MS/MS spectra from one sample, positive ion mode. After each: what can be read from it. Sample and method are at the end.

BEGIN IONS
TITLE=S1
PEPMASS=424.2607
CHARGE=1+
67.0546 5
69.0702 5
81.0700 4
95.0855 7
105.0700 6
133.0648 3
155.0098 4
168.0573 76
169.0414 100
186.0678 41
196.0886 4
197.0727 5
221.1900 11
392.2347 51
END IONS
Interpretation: [M+H]+ of C24H38ClNO3; a weak lead is Malyngamide K, CCCCCCCC(CC=CCCC(=O)NCC(=CCl)C1=CCCCC1=O)OC or something close to it. Class: Organooxygen compounds. Elutes at 6.9 min.
Assigned peaks: m/z 67.0546 C5H7+; m/z 69.0702 C5H9+; m/z 81.0700 C6H9+; m/z 95.0855 C7H11+; m/z 105.0700 C8H9+; m/z 168.0573 C9H11ClN+; m/z 169.0414 C9H10ClO+; m/z 186.0678 C9H13ClNO+; m/z 197.0727 C11H14ClO+; m/z 221.1900 C15H25O+; m/z 392.2347 C23H35ClNO2+ loss of CH4O
Possible structures for C24H38ClNO3 [M+H]+ (probability): Malyngamide K, CCCCCCCC(CC=CCCC(=O)NCC(=CCl)C1=CCCCC1=O)OC, p=59%; CCCCCCCC(CC=CCNC(=O)CCC(=CCl)C1=CCCCC1=O)OC, p=6%; not listed, p=35%

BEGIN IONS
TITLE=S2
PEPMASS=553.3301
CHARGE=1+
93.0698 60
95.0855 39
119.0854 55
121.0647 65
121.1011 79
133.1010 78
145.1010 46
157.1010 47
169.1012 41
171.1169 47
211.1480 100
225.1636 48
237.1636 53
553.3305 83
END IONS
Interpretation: Ranked ion formulas (unconfirmed): C37H45O4+ (score 0.68, explains 100%). The first would be C37H44O4 as [M+H]+. If C37H45O4+: fragment formulas: 237.1636 C18H21+, 225.1636 C17H21+, 211.1480 C16H19+, 171.1169 C13H15+, 169.1012 C13H13+, 157.1010 C12H13+, 145.1010 C11H13+, 133.1010 C10H13+, 121.1011 C9H13+, 121.0647 C8H9O+, 119.0854 C9H11+, 95.0855 C7H11+, 93.0698 C7H9+. Elutes at 7.5 min.

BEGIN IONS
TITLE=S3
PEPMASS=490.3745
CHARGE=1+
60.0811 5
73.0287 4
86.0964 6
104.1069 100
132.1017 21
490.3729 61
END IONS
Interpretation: [M+H]+ of C26H51NO7; a weak lead is LDGCC 16:0, CCCCCCCCCCCCCCCC(=O)OCC(O)COC(OCC[N+](C)(C)C)C(=O)[O-] or something close to it. Elutes at 7.3 min.
Assigned peaks: m/z 60.0811 C3H10N+; m/z 86.0964 C5H12N+; m/z 104.1069 C5H14NO+; m/z 132.1017 C6H14NO2+; m/z 490.3729 precursor
Possible structures for C26H51NO7 [M+H]+ (probability): LDGCC 16:0, CCCCCCCCCCCCCCCC(=O)OCC(O)COC(OCC[N+](C)(C)C)C(=O)[O-], p=42%; not listed, p=58%

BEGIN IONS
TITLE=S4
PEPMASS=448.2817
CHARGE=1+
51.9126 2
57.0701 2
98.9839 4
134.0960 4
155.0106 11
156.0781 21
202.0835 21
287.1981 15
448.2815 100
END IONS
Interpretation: Likely formula C27H39NO3 ([M+Na]+, ion C27H39NNaO3+). Elutes at 7.7 min.
Assigned peaks: m/z 57.0701 C4H9+; m/z 134.0960 C9H12N+; m/z 156.0781 C9H11NNa+; m/z 202.0835 C10H13NNaO2+; m/z 287.1981 C17H28NaO2+; m/z 448.2815 precursor
Possible structures for C27H39NO3 [M+Na]+ (probability): Spongidepsin, C#CCCCC1CC(C)CCC(C)CC(C)C(=O)N(C)C(Cc2ccccc2)C(=O)O1, p=26%; not listed, p=74%

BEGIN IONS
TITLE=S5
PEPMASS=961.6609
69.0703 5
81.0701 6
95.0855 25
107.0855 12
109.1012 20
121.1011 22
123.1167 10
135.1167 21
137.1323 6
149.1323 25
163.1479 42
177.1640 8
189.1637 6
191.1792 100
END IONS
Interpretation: By mass alone: 163.1479 C12H19+, 149.1323 C11H17+, 137.1323 C10H17+, 135.1167 C10H15+, 123.1167 C9H15+, 121.1011 C9H13+, 109.1012 C8H13+, 107.0855 C8H11+, 95.0855 C7H11+, 81.0701 C6H9+, 69.0703 C5H9+. Elutes at 7.4 min.

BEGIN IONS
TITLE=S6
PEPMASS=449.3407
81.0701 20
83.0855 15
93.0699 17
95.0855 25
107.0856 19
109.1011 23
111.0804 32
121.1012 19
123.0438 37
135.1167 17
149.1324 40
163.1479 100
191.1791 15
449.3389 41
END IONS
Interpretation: Best ion formula, uncertain: C31H45O2+. Class: Prenol lipids. Elutes at 7.2 min.
Assigned peaks: m/z 81.0701 C6H9+; m/z 83.0855 C6H11+; m/z 93.0699 C7H9+; m/z 95.0855 C7H11+; m/z 107.0856 C8H11+; m/z 109.1011 C8H13+; m/z 111.0804 C7H11O+; m/z 121.1012 C9H13+; m/z 123.0438 C7H7O2+; m/z 135.1167 C10H15+; m/z 149.1324 C11H17+; m/z 163.1479 C12H19+; m/z 191.1791 C14H23+; m/z 449.3389 precursor

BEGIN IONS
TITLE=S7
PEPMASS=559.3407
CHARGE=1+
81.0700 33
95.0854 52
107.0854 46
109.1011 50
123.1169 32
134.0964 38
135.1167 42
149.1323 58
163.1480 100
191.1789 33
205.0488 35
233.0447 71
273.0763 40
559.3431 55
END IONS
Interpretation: Ranked ion formulas (unconfirmed): C36H47O5+ (score 0.63, explains 91%); C28H51N2O7S+ (score 0.09, explains 100%). If C36H47O5+: peaks explained: 273.0763 C15H13O5+, 233.0447 C12H9O5+, 205.0488 C11H9O4+, 191.1789 C14H23+, 163.1480 C12H19+, 149.1323 C11H17+, 135.1167 C10H15+, 123.1169 C9H15+, 109.1011 C8H13+, 107.0854 C8H11+, 95.0854 C7H11+, 81.0700 C6H9+. Elutes at 7.3 min.

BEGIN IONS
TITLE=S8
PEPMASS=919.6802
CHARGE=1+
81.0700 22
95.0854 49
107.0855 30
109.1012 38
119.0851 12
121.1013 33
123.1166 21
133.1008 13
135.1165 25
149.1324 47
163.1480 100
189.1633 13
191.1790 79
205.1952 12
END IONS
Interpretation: By mass alone: 163.1480 C12H19+, 149.1324 C11H17+, 135.1165 C10H15+, 133.1008 C10H13+, 123.1166 C9H15+, 121.1013 C9H13+, 119.0851 C9H11+, 109.1012 C8H13+, 107.0855 C8H11+, 95.0854 C7H11+, 81.0700 C6H9+. Elutes at 7.1 min.

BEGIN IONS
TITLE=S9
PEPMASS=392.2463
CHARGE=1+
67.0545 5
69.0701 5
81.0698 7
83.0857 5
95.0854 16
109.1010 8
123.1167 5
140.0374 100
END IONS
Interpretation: Best ion formula, uncertain: C19H38NO5S+. Elutes at 7.6 min.
Assigned peaks: m/z 67.0545 C5H7+; m/z 69.0701 C5H9+; m/z 81.0698 C6H9+; m/z 83.0857 C6H11+; m/z 95.0854 C7H11+; m/z 109.1010 C8H13+; m/z 123.1167 C9H15+; m/z 140.0374 C3H10NO3S+

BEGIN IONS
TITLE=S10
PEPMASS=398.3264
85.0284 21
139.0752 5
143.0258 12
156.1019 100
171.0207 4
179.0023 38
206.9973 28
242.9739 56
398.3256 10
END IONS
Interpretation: By mass alone: 156.1019 C8H14NO2+, 85.0284 C4H5O2+. Elutes at 7.1 min.

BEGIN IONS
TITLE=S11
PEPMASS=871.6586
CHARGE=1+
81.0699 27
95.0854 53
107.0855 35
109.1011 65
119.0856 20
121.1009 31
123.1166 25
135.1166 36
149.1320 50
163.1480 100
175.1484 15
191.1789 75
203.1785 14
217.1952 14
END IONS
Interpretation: Best ion formula, uncertain: C58H88NaO4+. This ion alone may not settle the call. Elutes at 7.4 min.
Assigned peaks: m/z 81.0699 C6H9+; m/z 95.0854 C7H11+; m/z 107.0855 C8H11+; m/z 109.1011 C8H13+; m/z 119.0856 C9H11+; m/z 121.1009 C9H13+; m/z 123.1166 C9H15+; m/z 135.1166 C10H15+; m/z 149.1320 C11H17+; m/z 163.1480 C12H19+; m/z 175.1484 C13H19+; m/z 191.1789 C14H23+; m/z 203.1785 C15H23+; m/z 217.1952 C16H25+

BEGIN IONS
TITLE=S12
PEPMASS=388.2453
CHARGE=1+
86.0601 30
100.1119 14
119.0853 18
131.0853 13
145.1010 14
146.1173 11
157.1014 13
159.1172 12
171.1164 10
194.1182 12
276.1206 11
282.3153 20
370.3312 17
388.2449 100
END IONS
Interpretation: By mass alone: 171.1164 C13H15+, 159.1172 C12H15+, 157.1014 C12H13+, 146.1173 C7H16NO2+, 145.1010 C11H13+, 131.0853 C10H11+, 119.0853 C9H11+, 100.1119 C6H14N+, 86.0601 C4H8NO+. Elutes at 7.5 min.

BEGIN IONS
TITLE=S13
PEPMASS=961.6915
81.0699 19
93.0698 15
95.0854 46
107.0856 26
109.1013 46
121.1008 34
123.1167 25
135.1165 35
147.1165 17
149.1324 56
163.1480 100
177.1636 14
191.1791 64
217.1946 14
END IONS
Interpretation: By mass alone: 163.1480 C12H19+, 149.1324 C11H17+, 147.1165 C11H15+, 135.1165 C10H15+, 123.1167 C9H15+, 121.1008 C9H13+, 109.1013 C8H13+, 107.0856 C8H11+, 95.0854 C7H11+, 93.0698 C7H9+, 81.0699 C6H9+. Elutes at 7.0 min.

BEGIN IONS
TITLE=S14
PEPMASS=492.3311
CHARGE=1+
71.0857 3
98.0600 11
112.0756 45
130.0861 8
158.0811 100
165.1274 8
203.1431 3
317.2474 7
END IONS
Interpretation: Ranked ion formulas (unconfirmed): C28H46NO6+ (score 0.88, explains 98%). If C28H46NO6+: fragment formulas: 317.2474 C21H33O2+, 165.1274 C11H17O+, 158.0811 C7H12NO3+, 130.0861 C6H12NO2+, 112.0756 C6H10NO+, 98.0600 C5H8NO+. Elutes at 7.5 min.

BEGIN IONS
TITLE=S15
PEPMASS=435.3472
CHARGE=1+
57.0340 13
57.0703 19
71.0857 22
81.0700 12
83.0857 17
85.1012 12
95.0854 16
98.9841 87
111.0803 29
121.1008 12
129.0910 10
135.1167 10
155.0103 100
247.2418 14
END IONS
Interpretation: Best ion formula, uncertain: C27H47O4+. This ion alone may not settle the call. Much of the strong signal is not assigned to this ion. Elutes at 7.1 min.

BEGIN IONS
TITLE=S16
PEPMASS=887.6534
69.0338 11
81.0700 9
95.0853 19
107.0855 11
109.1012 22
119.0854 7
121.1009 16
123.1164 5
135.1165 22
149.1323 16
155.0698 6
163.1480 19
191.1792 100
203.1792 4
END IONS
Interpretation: By mass alone: 163.1480 C12H19+, 155.0698 C8H11O3+, 149.1323 C11H17+, 135.1165 C10H15+, 121.1009 C9H13+, 119.0854 C9H11+, 109.1012 C8H13+, 107.0855 C8H11+, 95.0853 C7H11+, 81.0700 C6H9+, 69.0338 C4H5O+. Elutes at 7.4 min.

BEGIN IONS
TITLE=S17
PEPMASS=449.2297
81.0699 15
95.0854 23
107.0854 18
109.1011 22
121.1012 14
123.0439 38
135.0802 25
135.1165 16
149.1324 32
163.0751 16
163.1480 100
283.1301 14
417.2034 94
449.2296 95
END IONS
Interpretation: Likely formula C26H34O5 ([M+Na]+, ion C26H34NaO5+). This ion alone may not settle the call. Elutes at 7.2 min.
Assigned peaks: m/z 81.0699 C6H9+; m/z 95.0854 C7H11+; m/z 107.0854 C8H11+; m/z 109.1011 C8H13+; m/z 121.1012 C9H13+; m/z 123.0439 C7H7O2+; m/z 135.0802 C9H11O+; m/z 135.1165 C10H15+; m/z 149.1324 C11H17+; m/z 163.0751 C10H11O2+; m/z 163.1480 C12H19+; m/z 283.1301 C16H20NaO3+; m/z 417.2034 C25H30NaO4+ loss of CH4O; m/z 449.2296 precursor

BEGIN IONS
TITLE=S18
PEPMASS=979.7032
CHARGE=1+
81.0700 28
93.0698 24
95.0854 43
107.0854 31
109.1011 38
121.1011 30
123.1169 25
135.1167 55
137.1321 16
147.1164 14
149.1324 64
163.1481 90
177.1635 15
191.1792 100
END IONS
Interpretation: By mass alone: 163.1481 C12H19+, 149.1324 C11H17+, 147.1164 C11H15+, 137.1321 C10H17+, 135.1167 C10H15+, 123.1169 C9H15+, 121.1011 C9H13+, 109.1011 C8H13+, 107.0854 C8H11+, 95.0854 C7H11+, 93.0698 C7H9+, 81.0700 C6H9+. Elutes at 7.0 min.

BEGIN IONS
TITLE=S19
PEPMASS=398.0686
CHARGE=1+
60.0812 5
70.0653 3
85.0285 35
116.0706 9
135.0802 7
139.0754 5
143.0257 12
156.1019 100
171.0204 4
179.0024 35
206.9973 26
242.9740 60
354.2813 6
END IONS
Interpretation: Tentatively Dysidin, COC(=CC(=O)N1C(=O)C=C(OC)C1C(C)C)CC(C)C(Cl)(Cl)Cl (C16H22Cl3NO4, [M+H]+). Class: Carboxylic acids and derivatives. Elutes at 7.1 min.
Assigned peaks: m/z 60.0812 C3H10N+; m/z 85.0285 C4H5O2+; m/z 116.0706 C5H10NO2+; m/z 135.0802 C9H11O+; m/z 139.0754 C8H11O2+; m/z 143.0257 C7H8ClO+; m/z 156.1019 C8H14NO2+; m/z 171.0204 C8H8ClO2+; m/z 179.0024 C7H9Cl2O+; m/z 206.9973 C8H9Cl2O2+; m/z 242.9740 C8H10Cl3O2+
Possible structures for C16H22Cl3NO4 [M+H]+ (probability): Dysidin, COC(=CC(=O)N1C(=O)C=C(OC)C1C(C)C)CC(C)C(Cl)(Cl)Cl, p=54%; COC(=CC(=O)N1C(=O)C=C(O)C1CC(C)C)CC(C)C(Cl)(Cl)Cl (in silico), p=3%; not listed, p=43%

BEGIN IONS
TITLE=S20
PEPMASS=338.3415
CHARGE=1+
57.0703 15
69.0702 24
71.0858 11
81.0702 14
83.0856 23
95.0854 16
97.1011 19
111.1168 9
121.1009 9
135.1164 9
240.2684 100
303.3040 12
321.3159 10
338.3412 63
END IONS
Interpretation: Likely the lipid FA 22:1 amide (C22H43NO, [M+H]+). Elutes at 7.7 min.
Assigned peaks: m/z 57.0703 C4H9+; m/z 69.0702 C5H9+; m/z 71.0858 C5H11+; m/z 81.0702 C6H9+; m/z 83.0856 C6H11+; m/z 95.0854 C7H11+; m/z 97.1011 C7H13+; m/z 111.1168 C8H15+; m/z 121.1009 C9H13+; m/z 135.1164 C10H15+; m/z 240.2684 C16H34N+ loss of C6H10O; m/z 303.3040 C22H39+ loss of H2O + NH3; m/z 321.3159 C22H41O+ loss of NH3; m/z 338.3412 precursor

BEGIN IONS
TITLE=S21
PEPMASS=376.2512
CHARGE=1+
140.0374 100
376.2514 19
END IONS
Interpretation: Likely 2-[[(Z)-hexadec-9-enoyl]-methylamino]ethanesulfonic acid, CCCCCCC=CCCCCCCCC(=O)N(C)CCS(=O)(=O)O or a close isomer (C19H37NO4S, [M+H]+). Elutes at 7.9 min.
Assigned peaks: m/z 140.0374 C3H10NO3S+; m/z 376.2514 precursor
Possible structures for C19H37NO4S [M+H]+ (probability): 2-[[(Z)-hexadec-9-enoyl]-methylamino]ethanesulfonic acid, CCCCCCC=CCCCCCCCC(=O)N(C)CCS(=O)(=O)O, p=76%; not listed, p=24%

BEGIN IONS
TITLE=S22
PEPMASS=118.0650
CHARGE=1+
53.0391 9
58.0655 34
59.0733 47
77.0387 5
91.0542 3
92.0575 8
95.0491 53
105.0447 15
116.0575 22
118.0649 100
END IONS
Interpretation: Composition C8H8N+; not identified further. Elutes at 7.0 min.

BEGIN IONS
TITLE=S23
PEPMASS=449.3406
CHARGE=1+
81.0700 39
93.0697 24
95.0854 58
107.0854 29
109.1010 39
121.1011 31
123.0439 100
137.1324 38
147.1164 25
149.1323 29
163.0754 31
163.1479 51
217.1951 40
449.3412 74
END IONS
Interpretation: Best ion formula, uncertain: C31H45O2+. Class: Prenol lipids. Elutes at 7.7 min.
Assigned peaks: m/z 81.0700 C6H9+; m/z 93.0697 C7H9+; m/z 95.0854 C7H11+; m/z 107.0854 C8H11+; m/z 109.1010 C8H13+; m/z 121.1011 C9H13+; m/z 123.0439 C7H7O2+; m/z 137.1324 C10H17+; m/z 147.1164 C11H15+; m/z 149.1323 C11H17+; m/z 163.0754 C10H11O2+; m/z 163.1479 C12H19+; m/z 217.1951 C16H25+; m/z 449.3412 precursor

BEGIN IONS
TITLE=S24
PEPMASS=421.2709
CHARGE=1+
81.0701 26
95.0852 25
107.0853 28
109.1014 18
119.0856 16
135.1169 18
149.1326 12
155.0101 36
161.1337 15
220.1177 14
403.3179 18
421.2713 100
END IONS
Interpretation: A weak lead: LPA O-18:2, C21H41O6P, [M+H]+. Elutes at 7.8 min.
Assigned peaks: m/z 81.0701 C6H9+; m/z 95.0852 C7H11+; m/z 107.0853 C8H11+; m/z 109.1014 C8H13+; m/z 119.0856 C9H11+; m/z 135.1169 C10H15+; m/z 149.1326 C11H17+; m/z 155.0101 C3H8O5P+; m/z 421.2713 precursor

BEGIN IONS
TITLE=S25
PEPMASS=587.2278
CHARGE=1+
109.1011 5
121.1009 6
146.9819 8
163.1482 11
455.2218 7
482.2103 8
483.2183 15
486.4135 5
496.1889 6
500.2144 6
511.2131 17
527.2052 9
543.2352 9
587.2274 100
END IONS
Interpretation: By mass alone: 163.1482 C12H19+, 121.1009 C9H13+, 109.1011 C8H13+. Elutes at 7.3 min.

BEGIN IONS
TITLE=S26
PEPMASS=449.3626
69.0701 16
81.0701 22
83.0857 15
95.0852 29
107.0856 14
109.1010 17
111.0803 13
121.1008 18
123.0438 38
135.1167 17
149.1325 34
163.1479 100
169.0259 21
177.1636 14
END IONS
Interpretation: Best ion formula, uncertain: C28H49O4+. Elutes at 7.3 min.
Assigned peaks: m/z 69.0701 C5H9+; m/z 81.0701 C6H9+; m/z 83.0857 C6H11+; m/z 95.0852 C7H11+; m/z 107.0856 C8H11+; m/z 109.1010 C8H13+; m/z 111.0803 C7H11O+; m/z 121.1008 C9H13+; m/z 123.0438 C7H7O2+; m/z 135.1167 C10H15+; m/z 149.1325 C11H17+; m/z 163.1479 C12H19+; m/z 177.1636 C13H21+

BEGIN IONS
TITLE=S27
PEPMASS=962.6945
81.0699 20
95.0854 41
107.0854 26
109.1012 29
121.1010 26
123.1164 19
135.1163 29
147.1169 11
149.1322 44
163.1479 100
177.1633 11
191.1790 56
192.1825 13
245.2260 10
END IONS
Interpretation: Likely formula C28H44N2O4 ([2M+NH4]+, ion C56H92N5O8+). Class: Carboxylic acids and derivatives. This ion alone may not settle the call. Elutes at 7.1 min.
Assigned peaks: m/z 81.0699 C6H9+; m/z 95.0854 C7H11+; m/z 107.0854 C8H11+; m/z 109.1012 C8H13+; m/z 121.1010 C9H13+; m/z 123.1164 C9H15+; m/z 135.1163 C10H15+; m/z 147.1169 C11H15+; m/z 149.1322 C11H17+; m/z 163.1479 C12H19+; m/z 177.1633 C13H21+; m/z 191.1790 C14H23+; m/z 245.2260 C18H29+

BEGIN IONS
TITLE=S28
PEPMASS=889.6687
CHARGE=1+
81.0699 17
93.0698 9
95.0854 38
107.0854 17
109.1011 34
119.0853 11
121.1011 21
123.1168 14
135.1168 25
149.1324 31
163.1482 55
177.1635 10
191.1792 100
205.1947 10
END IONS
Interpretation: By mass alone: 163.1482 C12H19+, 149.1324 C11H17+, 135.1168 C10H15+, 123.1168 C9H15+, 121.1011 C9H13+, 119.0853 C9H11+, 109.1011 C8H13+, 107.0854 C8H11+, 95.0854 C7H11+, 93.0698 C7H9+, 81.0699 C6H9+. Elutes at 7.4 min.

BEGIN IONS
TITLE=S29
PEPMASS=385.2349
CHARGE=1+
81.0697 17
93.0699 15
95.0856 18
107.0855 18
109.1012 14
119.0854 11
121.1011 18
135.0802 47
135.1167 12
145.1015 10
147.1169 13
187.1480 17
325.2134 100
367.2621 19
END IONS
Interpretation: Best ion formula, uncertain: C22H34NaO4+. Elutes at 7.1 min.
Assigned peaks: m/z 81.0697 C6H9+; m/z 93.0699 C7H9+; m/z 95.0856 C7H11+; m/z 107.0855 C8H11+; m/z 109.1012 C8H13+; m/z 119.0854 C9H11+; m/z 121.1011 C9H13+; m/z 135.0802 C9H11O+; m/z 135.1167 C10H15+; m/z 145.1015 C11H13+; m/z 147.1169 C11H15+; m/z 187.1480 C14H19+; m/z 325.2134 C20H30NaO2+ loss of C2H4O2
Possible structures for C22H34O4 [M+Na]+ (probability): Rotundifuran, CC(=O)OC1CC(C)C(O)(CCc2ccoc2)C2(C)CCCC(C)(C)C12, p=19%; not listed, p=81%

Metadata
Source given for the study: environmental samples
Mass spectrometer: Q Exactive
Preparation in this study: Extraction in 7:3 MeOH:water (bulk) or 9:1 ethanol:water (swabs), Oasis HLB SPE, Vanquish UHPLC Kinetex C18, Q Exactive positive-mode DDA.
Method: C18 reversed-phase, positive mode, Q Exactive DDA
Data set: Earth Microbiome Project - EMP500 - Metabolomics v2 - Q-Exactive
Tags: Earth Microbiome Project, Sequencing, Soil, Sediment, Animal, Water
